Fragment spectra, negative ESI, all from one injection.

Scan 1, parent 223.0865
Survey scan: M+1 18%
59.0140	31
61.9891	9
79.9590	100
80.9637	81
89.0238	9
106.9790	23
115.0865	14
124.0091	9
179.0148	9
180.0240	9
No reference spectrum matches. Formula: undetermined. Low-mass fragments fit 89.0238 C3H5O3-, 59.0140 C2H3O2-. Retention 3.2 min.

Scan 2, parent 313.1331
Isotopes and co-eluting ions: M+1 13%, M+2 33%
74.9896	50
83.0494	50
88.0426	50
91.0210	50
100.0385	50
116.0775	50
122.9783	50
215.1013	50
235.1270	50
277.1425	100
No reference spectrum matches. Formula: undetermined. Low-mass fragments fit 88.0426 C3H6NO2-. Retention 3.2 min.

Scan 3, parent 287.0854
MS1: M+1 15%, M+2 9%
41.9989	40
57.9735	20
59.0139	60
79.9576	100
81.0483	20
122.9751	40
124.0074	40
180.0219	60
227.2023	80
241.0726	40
Ion formula probably C15H15N2O2S-. The call may need more than this one scan. Much of the strong signal is not assigned to this ion. Retention 3.3 min.

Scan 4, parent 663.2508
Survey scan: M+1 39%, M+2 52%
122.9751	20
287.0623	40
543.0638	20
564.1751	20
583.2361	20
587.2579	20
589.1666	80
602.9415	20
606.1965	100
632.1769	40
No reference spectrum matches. Formula: undetermined. Retention 3.3 min.

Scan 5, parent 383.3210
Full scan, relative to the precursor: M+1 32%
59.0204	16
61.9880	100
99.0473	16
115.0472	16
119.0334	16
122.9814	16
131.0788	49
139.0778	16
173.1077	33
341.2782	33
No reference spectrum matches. Formula: undetermined. Precursor loses C3H6 to 341.2782. Low-mass fragments fit 99.0473 C5H7O2-. Retention 3.2 min.

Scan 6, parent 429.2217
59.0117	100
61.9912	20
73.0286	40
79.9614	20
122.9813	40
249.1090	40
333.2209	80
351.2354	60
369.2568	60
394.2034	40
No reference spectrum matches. Formula: undetermined. Low-mass fragments fit 73.0286 C3H5O2-. Retention 3.3 min.

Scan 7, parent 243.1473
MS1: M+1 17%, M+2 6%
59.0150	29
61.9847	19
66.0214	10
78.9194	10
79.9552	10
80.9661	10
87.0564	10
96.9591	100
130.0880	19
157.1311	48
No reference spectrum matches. Formula: undetermined. Low-mass fragments fit 87.0564 C3H7N2O-. Retention 3.2 min.

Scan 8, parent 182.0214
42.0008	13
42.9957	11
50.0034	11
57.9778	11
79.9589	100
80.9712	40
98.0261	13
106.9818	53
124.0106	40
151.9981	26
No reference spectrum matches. Formula: undetermined. Low-mass fragments fit 98.0261 C4H4NO2-. Retention 3.3 min.

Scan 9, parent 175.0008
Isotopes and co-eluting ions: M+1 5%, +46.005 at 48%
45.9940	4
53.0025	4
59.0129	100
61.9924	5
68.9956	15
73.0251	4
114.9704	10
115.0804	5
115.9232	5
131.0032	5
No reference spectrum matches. Ranked ion formulas (unconfirmed): C4H3N2O6-, score 0.18. Retention 3.2 min.

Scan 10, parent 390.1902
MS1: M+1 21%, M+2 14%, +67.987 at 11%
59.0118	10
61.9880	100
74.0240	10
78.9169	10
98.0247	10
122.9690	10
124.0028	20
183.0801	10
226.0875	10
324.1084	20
Ion formula probably C21H28NO6-. (p = 0.66). Retention 3.2 min.
Annotated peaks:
- m/z 74.0240 C2H4NO2-
- m/z 98.0247 C4H4NO2-
- m/z 226.0875 C14H12NO2-

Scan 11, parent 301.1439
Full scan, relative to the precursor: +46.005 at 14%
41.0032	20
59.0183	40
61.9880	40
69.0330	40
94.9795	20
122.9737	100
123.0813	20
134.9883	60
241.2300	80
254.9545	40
Ion formula probably C18H21O4-. Much of the strong signal is not assigned to this ion. Retention 3.2 min.

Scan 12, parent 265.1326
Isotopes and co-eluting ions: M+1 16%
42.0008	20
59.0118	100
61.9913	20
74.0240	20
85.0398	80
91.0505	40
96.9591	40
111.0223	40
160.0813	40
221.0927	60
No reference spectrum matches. Formula: undetermined. Low-mass fragments fit 85.0398 C3H5N2O-, 74.0240 C2H4NO2-. Retention 3.3 min.

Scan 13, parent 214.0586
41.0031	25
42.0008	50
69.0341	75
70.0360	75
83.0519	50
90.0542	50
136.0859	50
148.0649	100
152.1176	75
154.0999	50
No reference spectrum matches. Formula: undetermined. Low-mass fragments fit 41.0031 C2HO-. Retention 3.3 min.

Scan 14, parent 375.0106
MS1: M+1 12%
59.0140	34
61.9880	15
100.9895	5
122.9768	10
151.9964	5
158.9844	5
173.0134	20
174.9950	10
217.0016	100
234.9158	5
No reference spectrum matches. Ranked ion formulas (unconfirmed): C16H11N2O5S2-, score 0.21. Low-mass fragments fit 59.0140 C2H3O2-. Retention 3.2 min.

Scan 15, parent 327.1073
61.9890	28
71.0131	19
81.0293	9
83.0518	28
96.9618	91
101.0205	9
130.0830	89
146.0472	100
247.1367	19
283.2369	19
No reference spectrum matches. Formula: undetermined. Low-mass fragments fit 71.0131 C3H3O2-. The spectrum may be mixed. Retention 3.3 min.

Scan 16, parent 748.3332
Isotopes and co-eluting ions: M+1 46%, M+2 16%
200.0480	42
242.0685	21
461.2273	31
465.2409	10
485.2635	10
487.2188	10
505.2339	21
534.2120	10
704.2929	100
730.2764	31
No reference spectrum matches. Ranked ion formulas (unconfirmed): C42H54NO7S2-, score 0.41. Retention 3.3 min.

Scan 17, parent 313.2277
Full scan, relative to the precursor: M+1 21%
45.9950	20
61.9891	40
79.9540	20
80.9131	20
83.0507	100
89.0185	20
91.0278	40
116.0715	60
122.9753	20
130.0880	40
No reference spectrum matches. Formula: undetermined. Retention 3.2 min.

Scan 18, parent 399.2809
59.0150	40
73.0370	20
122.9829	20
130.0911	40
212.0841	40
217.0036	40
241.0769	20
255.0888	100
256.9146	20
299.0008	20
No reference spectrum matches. Formula: undetermined. Low-mass fragments fit 59.0150 C2H3O2-. Retention 3.3 min.

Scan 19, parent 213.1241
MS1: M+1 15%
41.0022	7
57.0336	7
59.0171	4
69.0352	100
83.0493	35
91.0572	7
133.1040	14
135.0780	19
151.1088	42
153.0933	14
Ion formula probably C10H17N2O3-. The call may need more than this one scan. (p = 0.71). Retention 3.3 min.
Annotated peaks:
- m/z 41.0022 C2HO-
- m/z 57.0336 C3H5O-
- m/z 69.0352 C4H5O-
- m/z 83.0493 C5H7O-
- m/z 91.0572 C7H7-
- m/z 135.0780 C4H11N2O3- (loss of C6H6)
- m/z 153.0933 C9H13O2- (loss of CH4N2O)
Chance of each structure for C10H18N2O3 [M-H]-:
- Valylproline, CC(C)C(N)C(=O)N1CCCC1C(=O)O (0.17)
- other (0.83)

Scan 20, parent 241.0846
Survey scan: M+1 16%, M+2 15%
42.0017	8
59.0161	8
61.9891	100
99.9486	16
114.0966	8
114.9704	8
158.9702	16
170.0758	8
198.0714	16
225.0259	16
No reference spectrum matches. Ranked ion formulas (unconfirmed): C10H13N2O5-, score 0.11. Retention 3.3 min.

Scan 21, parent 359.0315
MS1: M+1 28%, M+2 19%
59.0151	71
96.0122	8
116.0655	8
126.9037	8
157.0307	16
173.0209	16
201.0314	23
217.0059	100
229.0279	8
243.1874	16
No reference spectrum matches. Formula: undetermined. Low-mass fragments fit 59.0151 C2H3O2-. Retention 3.2 min.

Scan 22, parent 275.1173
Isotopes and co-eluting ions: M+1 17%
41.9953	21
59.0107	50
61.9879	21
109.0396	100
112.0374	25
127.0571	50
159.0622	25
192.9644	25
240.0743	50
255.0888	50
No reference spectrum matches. Formula: undetermined. Low-mass fragments fit 127.0571 C10H7-. Retention 3.3 min.

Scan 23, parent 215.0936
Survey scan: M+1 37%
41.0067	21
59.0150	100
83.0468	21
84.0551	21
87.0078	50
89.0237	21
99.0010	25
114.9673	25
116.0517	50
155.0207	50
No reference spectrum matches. Formula: undetermined. Low-mass fragments fit 116.0517 C8H6N-, 89.0237 C3H5O3-, 87.0078 C3H3O3-, 59.0150 C2H3O2-. Retention 3.3 min.

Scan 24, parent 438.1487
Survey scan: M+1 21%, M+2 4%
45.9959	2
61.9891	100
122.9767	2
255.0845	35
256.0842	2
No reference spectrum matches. Ranked ion formulas (unconfirmed): C23H24N3O4S-, score 0.30; C19H24N3O9-, score 0.20. Retention 3.3 min.

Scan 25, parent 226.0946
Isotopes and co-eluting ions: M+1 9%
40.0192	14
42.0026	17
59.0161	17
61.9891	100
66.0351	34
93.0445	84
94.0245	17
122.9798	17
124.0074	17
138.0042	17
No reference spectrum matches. Formula: undetermined. Low-mass fragments fit 40.0192 C2H2N-. Retention 3.3 min.

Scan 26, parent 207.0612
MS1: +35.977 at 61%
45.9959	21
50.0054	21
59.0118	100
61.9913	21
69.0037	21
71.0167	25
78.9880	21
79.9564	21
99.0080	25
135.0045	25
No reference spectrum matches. Formula: undetermined. Retention 3.3 min.

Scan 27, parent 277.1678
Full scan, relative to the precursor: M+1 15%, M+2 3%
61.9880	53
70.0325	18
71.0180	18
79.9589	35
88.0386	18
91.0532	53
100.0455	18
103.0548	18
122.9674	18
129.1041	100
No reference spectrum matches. Formula: undetermined. Retention 3.2 min.

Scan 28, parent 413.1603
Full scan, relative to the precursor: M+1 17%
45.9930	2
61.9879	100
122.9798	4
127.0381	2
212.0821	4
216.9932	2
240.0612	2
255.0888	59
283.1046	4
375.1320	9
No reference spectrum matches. Ranked ion formulas (unconfirmed): C24H21N4O3-, score 0.09. Retention 3.3 min.

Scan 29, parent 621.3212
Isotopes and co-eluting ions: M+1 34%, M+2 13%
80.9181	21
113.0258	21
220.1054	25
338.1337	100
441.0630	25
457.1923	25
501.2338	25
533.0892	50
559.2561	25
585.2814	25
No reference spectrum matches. Formula: undetermined. Low-mass fragments fit 113.0258 C5H5O3-. Retention 3.3 min.

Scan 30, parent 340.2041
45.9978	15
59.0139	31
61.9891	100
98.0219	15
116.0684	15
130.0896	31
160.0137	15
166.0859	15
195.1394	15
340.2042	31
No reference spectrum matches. Formula: undetermined. Low-mass fragments fit 130.0896 C6H12NO2-, 59.0139 C2H3O2-. Retention 3.3 min.

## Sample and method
Sample origin: Haliotis discus hannai
MS platform: ABI Sciex 5600 TripleTOF
Acclimation: 30 °C for 62 days
Treatment: 31 °C acute heat for 3 hours
Method: negative ion mode, HILIC
Material: hepatopancreas
Sample metadata: chromatography: HILIC; Acquity UPLC BEH Amide (100 x 2.1mm, 1.7µm); heat exposure: group H exposure to 31°C for 3hours
Project: Metabolomics Adaptation of Juvenile Pacific Abalone Haliotis discus hannai to Heat Stress
